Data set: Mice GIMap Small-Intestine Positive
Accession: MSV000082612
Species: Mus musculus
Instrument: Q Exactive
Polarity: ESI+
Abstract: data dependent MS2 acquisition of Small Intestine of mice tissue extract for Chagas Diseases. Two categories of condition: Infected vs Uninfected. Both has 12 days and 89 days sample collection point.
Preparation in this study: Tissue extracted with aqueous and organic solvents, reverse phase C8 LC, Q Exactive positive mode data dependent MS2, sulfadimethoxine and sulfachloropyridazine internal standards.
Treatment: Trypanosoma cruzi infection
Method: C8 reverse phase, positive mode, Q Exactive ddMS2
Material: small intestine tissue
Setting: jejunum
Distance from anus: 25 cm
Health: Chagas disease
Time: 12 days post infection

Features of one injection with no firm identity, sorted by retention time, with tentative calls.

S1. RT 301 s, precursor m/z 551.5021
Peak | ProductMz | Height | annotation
1 | 551.503 | 978 | C35H67O4+ (precursor)
2 | 495.266 | 292 | 
3 | 466.888 | 56 | 
4 | 383.141 | 80 | 
5 | 327.077 | 396 | 
6 | 143.876 | 55 | 
7 | 140.184 | 51 | 
8 | 109.101 | 230 | C8H13+
9 | 97.101 | 94 | C7H13+
10 | 95.085 | 529 | C7H11+
11 | 85.101 | 226 | C6H13+
12 | 85.076 | 108 | 
13 | 83.086 | 107 | C6H11+
14 | 81.070 | 389 | C6H9+
15 | 71.085 | 502 | C5H11+
16 | 69.070 | 216 | C5H9+
17 | 67.054 | 230 | C5H7+
18 | 62.073 | 43 | 
19 | 57.070 | 999 | C4H9+
20 | 55.054 | 118 | C4H7+
ID: Tentative composition C35H67O4+.

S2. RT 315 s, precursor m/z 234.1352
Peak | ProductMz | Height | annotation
1 | 210.899 | 636 | 
2 | 192.089 | 190 | C8H10N5O+ (loss of C3H6)
3 | 188.143 | 688 | 
4 | 188.093 | 428 | C9H10N5+ (loss of C2H6O)
5 | 187.883 | 501 | 
6 | 164.093 | 173 | C7H10N5+ (loss of C4H6O)
7 | 161.082 | 297 | C8H9N4+ (loss of C3H7NO)
8 | 150.102 | 322 | C8H12N3+ (loss of C3H4N2O)
9 | 136.087 | 177 | C7H10N3+ (loss of C4H6N2O)
10 | 134.071 | 342 | C7H8N3+
11 | 132.081 | 308 | C9H10N+
12 | 124.087 | 406 | C6H10N3+
13 | 123.091 | 395 | C7H11N2+
14 | 122.071 | 396 | C6H8N3+
15 | 120.081 | 760 | C8H10N+
16 | 112.087 | 304 | C5H10N3+
17 | 111.092 | 311 | C6H11N2+
18 | 110.071 | 463 | C5H8N3+
19 | 109.076 | 476 | C6H9N2+
20 | 105.070 | 999 | C8H9+
21 | 104.071 | 303 | 
22 | 103.054 | 186 | C8H7+
23 | 97.076 | 357 | C5H9N2+
24 | 95.061 | 361 | C5H7N2+
25 | 83.061 | 264 | C4H7N2+
26 | 70.065 | 433 | C4H8N+
27 | 68.050 | 328 | C4H6N+
28 | 56.050 | 372 | C3H6N+
ID: Tentative composition C11H16N5O+. Another ion of the same compound would help confirm this. Estimated probability 0.61.

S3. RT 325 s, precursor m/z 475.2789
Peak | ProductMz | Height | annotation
1 | 475.279 | 999 | C22H45NaO7P+ (precursor)
2 | 341.304 | 103 | C21H41O3+
3 | 209.018 | 27 | C4H11NaO6P+
4 | 200.194 | 18 | 
5 | 195.932 | 18 | 
6 | 183.042 | 18 | 
7 | 134.982 | 112 | CH5NaO4P+
8 | 81.070 | 22 | C6H9+
9 | 71.085 | 25 | C5H11+
10 | 63.052 | 18 | 
11 | 57.070 | 43 | C4H9+
ID: Tentatively CCCCCCCCCCCCCCCCCC(=O)OCC(O)COP(=O)(O)OC or a related isomer (C22H45O7P, [M+Na]+). Class: Glycerophospholipids. Estimated probability 0.56.
Candidates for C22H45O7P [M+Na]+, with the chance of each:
CCCCCCCCCCCCCCCCCC(=O)OCC(O)COP(=O)(O)OC, p=56%
CCCCCCCCCCCCCCCCCC(=O)OC(CO)COP(=O)(O)OC (in silico), p=5%
none of these, p=39%

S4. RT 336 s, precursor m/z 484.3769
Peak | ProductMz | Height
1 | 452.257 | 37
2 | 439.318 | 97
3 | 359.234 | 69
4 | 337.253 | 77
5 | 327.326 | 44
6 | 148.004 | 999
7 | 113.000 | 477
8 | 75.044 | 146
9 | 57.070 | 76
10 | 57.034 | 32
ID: Small ions: 75.044 C3H7O2+, 57.070 C4H9+.

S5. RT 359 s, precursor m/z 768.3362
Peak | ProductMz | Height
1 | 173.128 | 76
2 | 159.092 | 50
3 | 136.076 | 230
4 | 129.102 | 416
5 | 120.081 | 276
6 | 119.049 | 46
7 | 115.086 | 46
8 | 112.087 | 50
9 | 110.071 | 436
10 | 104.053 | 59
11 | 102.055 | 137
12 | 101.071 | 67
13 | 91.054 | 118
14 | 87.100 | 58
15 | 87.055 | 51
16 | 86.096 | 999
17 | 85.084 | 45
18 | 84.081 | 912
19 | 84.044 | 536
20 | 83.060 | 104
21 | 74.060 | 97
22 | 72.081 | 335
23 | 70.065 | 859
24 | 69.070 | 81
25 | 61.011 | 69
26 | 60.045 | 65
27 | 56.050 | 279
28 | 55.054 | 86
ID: Small ions: 173.128 C8H17N2O2+, 136.076 C8H10NO+, 129.102 C6H13N2O+, 120.081 C8H10N+, 112.087 C5H10N3+, 110.071 C5H8N3+, 102.055 C4H8NO2+, 101.071 C4H9N2O+, 91.054 C7H7+, 87.055 C3H7N2O+, 86.096 C5H12N+, 84.081 C5H10N+, 84.044 C4H6NO+, 83.060 C4H7N2+, 74.060 C3H8NO+, 72.081 C4H10N+, 70.065 C4H8N+, 69.070 C5H9+, 60.045 C2H6NO+, 56.050 C3H6N+, 55.054 C4H7+.

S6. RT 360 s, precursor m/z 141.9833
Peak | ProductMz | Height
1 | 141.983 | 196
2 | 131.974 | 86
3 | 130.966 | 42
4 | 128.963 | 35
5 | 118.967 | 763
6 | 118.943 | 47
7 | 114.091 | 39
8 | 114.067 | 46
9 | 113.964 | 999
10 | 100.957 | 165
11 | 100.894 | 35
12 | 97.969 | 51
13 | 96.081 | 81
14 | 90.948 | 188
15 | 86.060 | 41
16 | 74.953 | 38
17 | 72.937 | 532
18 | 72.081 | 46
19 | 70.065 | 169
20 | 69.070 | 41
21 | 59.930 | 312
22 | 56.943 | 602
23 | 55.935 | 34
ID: Reads as inorganic or metal-containing ion. Estimated probability 0.80.

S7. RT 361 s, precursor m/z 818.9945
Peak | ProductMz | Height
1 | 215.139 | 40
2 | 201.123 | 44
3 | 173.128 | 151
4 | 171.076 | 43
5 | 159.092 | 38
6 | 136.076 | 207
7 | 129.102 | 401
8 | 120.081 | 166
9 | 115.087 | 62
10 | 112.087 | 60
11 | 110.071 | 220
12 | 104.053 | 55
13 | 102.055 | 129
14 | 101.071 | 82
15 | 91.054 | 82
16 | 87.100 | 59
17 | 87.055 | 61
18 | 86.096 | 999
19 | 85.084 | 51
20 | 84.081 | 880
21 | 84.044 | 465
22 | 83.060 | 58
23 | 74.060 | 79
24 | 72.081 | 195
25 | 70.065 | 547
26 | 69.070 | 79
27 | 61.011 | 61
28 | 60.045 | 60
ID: Small ions: 173.128 C8H17N2O2+, 136.076 C8H10NO+, 129.102 C6H13N2O+, 120.081 C8H10N+, 115.087 C5H11N2O+, 112.087 C5H10N3+, 110.071 C5H8N3+, 102.055 C4H8NO2+, 101.071 C4H9N2O+, 91.054 C7H7+, 87.055 C3H7N2O+, 86.096 C5H12N+, 84.081 C5H10N+, 84.044 C4H6NO+, 83.060 C4H7N2+, 74.060 C3H8NO+, 72.081 C4H10N+, 70.065 C4H8N+, 69.070 C5H9+, 60.045 C2H6NO+.

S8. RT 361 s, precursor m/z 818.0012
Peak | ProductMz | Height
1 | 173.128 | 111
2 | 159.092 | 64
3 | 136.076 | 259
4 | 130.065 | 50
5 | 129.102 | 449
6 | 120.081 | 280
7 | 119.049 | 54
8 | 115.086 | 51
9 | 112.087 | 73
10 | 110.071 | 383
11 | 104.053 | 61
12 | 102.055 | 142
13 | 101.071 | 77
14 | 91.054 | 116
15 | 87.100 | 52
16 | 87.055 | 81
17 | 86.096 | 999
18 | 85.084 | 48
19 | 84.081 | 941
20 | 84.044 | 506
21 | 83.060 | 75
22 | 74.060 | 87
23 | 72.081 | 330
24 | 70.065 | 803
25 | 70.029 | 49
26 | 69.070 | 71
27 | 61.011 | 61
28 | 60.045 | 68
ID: Small ions: 173.128 C8H17N2O2+, 159.092 C10H11N2+, 136.076 C8H10NO+, 130.065 C9H8N+, 129.102 C6H13N2O+, 120.081 C8H10N+, 115.086 C5H11N2O+, 112.087 C5H10N3+, 110.071 C5H8N3+, 102.055 C4H8NO2+, 101.071 C4H9N2O+, 91.054 C7H7+, 87.055 C3H7N2O+, 86.096 C5H12N+, 84.081 C5H10N+, 84.044 C4H6NO+, 83.060 C4H7N2+, 74.060 C3H8NO+, 72.081 C4H10N+, 70.065 C4H8N+, 69.070 C5H9+, 60.045 C2H6NO+.
